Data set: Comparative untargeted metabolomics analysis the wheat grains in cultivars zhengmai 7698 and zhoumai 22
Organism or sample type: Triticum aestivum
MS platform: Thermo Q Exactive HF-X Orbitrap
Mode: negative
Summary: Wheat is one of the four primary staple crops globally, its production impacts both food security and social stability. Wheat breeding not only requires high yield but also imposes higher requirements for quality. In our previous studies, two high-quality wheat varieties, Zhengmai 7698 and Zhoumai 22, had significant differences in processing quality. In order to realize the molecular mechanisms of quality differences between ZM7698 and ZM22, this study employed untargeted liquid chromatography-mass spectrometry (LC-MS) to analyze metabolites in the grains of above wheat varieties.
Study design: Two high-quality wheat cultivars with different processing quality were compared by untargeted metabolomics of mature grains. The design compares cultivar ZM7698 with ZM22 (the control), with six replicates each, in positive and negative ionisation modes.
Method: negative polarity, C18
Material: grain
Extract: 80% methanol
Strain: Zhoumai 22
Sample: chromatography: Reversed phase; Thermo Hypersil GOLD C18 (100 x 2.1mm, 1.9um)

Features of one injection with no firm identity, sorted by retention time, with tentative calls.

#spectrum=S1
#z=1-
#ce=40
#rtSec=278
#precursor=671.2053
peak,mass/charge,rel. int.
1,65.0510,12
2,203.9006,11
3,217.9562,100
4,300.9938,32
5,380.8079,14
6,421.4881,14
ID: Composition C26H39O20-; not identified further. This ion alone may not settle the call.

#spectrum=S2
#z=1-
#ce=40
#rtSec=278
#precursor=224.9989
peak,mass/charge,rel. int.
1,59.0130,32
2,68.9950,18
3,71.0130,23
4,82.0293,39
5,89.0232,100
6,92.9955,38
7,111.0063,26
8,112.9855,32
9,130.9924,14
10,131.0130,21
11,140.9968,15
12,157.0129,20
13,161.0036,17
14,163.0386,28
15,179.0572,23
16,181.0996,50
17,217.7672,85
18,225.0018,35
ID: Unknown. The spectrum may be mixed.

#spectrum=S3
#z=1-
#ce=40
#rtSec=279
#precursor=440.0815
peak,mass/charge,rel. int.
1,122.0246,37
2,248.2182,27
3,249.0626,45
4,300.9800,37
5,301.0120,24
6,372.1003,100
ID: Best ion formula, uncertain: C16H19NNaO12-. This ion alone may not settle the call. Some main peaks are unassigned, so the spectrum may be mixed.

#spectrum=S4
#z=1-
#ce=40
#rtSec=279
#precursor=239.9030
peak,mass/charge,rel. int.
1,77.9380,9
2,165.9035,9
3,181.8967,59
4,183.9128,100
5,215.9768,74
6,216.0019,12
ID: Reads as inorganic or metal-containing ion.

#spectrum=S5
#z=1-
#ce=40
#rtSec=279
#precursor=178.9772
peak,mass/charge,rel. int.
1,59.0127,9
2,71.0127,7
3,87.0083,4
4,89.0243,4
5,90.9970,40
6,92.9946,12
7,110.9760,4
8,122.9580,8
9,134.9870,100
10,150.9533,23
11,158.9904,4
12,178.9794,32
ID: Neutral losses: CO2 to 134.9870.

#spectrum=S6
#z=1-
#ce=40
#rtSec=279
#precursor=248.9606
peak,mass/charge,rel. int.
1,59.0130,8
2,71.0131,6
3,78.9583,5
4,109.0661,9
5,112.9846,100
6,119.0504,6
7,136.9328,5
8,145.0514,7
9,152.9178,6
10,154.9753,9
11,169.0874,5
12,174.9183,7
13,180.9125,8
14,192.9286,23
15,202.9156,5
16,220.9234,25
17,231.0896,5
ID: Reads as inorganic or metal-containing ion. The spectrum may be mixed.

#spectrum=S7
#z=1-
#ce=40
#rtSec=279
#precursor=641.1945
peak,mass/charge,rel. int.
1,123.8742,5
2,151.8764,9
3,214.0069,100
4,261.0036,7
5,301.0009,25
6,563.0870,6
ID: Composition C25H37O19-; not identified further. This ion alone may not settle the call. Some main peaks are unassigned, so the spectrum may be mixed.

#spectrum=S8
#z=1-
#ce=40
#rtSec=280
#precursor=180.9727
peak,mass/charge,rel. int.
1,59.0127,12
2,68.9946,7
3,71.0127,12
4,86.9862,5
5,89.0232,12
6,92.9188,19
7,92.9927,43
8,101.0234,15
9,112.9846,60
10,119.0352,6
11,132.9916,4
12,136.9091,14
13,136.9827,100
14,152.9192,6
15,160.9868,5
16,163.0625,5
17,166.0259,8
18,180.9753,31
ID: Reads as inorganic or metal-containing ion.

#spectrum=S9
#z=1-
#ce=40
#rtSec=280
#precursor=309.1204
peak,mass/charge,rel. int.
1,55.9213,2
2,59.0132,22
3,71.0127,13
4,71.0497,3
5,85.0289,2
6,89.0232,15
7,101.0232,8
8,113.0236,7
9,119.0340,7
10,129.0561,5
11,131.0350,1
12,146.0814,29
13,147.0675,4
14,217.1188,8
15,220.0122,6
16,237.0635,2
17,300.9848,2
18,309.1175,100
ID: Best ion formula, uncertain: C12H21O9-. A better scan would help confirm this.
Annotated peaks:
m/z 59.0132 C2H3O2-
m/z 71.0127 C3H3O2-
m/z 71.0497 C4H7O-
m/z 85.0289 C4H5O2-
m/z 89.0232 C3H5O3-
m/z 101.0232 C4H5O3-
m/z 113.0236 C5H5O3-
m/z 119.0340 C4H7O4-
m/z 131.0350 C5H7O4-
m/z 309.1175 C12H21O9- (precursor)
Structure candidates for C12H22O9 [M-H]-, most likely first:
CC1OC(C)(OC2OC(CO)C(O)C(O)C2O)C(O)C1O, p=0.10
OCC1OC(OC2CC(O)C(O)OC2CO)C(O)CC1O, p=0.06
OCC1OC(OCC2CC(O)C(O)CO2)C(O)C(O)C1O, p=0.05
CC1OCC(OC2OC(CO)C(O)C(O)C2O)C(O)C1O, p=0.05
CC1OC(CO)C(O)C1OC1OC(CO)C(O)C(O)C1O, p=0.05
something else, p=0.69

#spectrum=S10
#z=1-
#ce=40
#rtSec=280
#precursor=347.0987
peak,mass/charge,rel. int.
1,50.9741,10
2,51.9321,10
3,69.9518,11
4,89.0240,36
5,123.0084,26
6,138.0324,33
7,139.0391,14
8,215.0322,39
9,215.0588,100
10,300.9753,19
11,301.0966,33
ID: Composition C14H19O10-; not identified further. A better scan would help confirm this. Some main peaks are unassigned, so the spectrum may be mixed.

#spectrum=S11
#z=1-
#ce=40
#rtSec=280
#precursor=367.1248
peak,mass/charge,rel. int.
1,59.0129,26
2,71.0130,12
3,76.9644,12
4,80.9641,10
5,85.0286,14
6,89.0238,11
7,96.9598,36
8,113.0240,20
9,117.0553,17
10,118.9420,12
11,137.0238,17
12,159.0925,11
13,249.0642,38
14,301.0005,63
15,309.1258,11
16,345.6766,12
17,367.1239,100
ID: Best ion formula, uncertain: C14H23O11-.

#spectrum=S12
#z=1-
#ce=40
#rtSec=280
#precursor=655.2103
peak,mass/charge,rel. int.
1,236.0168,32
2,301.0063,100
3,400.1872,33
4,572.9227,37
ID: Best ion formula, uncertain: C26H39O19-. This ion alone may not settle the call.

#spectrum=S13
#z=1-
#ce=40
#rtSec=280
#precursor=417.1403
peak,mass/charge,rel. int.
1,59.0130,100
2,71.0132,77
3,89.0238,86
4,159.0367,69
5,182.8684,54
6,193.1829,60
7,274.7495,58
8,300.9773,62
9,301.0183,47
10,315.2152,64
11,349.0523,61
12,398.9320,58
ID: Best ion formula, uncertain: C18H25O11-. Some main peaks are unassigned, so the spectrum may be mixed.

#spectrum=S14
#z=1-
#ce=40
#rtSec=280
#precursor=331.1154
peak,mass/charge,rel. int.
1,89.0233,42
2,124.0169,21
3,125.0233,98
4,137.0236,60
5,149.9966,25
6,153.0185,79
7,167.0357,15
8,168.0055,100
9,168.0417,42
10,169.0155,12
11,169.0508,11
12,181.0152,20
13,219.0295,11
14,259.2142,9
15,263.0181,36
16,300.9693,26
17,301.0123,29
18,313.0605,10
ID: Ranked ion formulas (unconfirmed): C13H19N2O8- (57% of fragment height). The spectrum may be mixed.

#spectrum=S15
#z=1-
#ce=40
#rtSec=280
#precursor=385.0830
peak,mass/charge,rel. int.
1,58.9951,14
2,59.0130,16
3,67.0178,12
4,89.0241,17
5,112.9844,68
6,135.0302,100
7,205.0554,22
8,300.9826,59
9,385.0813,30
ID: Unassigned. The spectrum may be mixed.

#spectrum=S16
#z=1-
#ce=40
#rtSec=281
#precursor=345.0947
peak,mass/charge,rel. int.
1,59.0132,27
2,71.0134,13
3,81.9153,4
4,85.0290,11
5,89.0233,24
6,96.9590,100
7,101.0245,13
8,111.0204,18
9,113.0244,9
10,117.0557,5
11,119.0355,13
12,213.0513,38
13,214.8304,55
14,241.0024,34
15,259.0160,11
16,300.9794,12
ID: Best ion formula, uncertain: C13H17N2O9-. A better scan would help confirm this. The spectrum may be mixed.

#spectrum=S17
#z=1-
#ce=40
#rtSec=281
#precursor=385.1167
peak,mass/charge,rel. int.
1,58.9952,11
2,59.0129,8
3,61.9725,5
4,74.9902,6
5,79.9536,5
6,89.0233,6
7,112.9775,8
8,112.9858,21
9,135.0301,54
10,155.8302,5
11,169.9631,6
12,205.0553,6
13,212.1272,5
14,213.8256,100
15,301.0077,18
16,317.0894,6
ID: Best ion formula, uncertain: C14H23O12-. What was isolated is the M+2 isotope of that ion. The spectrum may be mixed.

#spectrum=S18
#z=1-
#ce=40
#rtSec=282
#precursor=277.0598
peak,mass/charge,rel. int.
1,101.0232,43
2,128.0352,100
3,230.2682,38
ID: C10H14ClN2O5-; most likely C10H14N2O5 as [M+Cl]-. No structure assigned. This ion alone may not settle the call.
Annotated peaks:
m/z 101.0232 C4H5O3-
m/z 128.0352 C5H6NO3-

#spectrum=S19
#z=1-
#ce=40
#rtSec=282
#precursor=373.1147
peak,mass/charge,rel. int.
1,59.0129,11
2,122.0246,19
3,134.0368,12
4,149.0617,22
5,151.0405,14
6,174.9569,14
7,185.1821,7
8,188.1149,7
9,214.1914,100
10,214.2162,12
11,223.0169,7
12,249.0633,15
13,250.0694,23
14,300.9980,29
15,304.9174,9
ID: Best ion formula, uncertain: C16H21O10-. A better scan would help confirm this. Some main peaks are unassigned, so the spectrum may be mixed. The spectrum may be mixed.

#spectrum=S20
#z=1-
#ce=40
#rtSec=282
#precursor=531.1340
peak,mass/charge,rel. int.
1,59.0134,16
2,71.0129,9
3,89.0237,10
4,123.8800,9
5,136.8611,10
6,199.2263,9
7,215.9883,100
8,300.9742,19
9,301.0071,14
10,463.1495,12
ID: Not annotated.

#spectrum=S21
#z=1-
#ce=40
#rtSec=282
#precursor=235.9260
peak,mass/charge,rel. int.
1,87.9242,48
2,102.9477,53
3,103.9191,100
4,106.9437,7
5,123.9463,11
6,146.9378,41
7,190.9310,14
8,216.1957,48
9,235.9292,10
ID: Reads as inorganic or metal-containing ion.

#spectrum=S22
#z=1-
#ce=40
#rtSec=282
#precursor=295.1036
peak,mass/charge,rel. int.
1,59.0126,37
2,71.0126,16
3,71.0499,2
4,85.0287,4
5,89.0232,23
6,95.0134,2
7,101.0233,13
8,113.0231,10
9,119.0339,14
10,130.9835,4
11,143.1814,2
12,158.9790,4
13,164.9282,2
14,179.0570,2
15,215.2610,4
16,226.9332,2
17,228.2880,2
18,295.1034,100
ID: Unknown.

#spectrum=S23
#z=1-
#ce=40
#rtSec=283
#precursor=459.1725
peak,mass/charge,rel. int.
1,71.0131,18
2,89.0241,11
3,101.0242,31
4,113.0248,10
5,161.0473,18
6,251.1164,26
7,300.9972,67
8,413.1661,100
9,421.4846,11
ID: Best ion formula, uncertain: C17H31O14-. A better scan would help confirm this.

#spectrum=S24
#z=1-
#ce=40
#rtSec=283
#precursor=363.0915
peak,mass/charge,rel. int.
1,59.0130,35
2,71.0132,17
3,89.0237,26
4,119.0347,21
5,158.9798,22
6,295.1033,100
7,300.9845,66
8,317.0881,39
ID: Best ion formula, uncertain: C12H20NaO11-. This ion alone may not settle the call.

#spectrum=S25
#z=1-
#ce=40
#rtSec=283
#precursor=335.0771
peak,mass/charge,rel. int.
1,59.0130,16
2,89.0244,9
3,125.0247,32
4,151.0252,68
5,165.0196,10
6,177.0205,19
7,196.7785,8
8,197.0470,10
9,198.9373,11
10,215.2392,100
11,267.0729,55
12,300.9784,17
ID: Unassigned. The spectrum may be mixed.
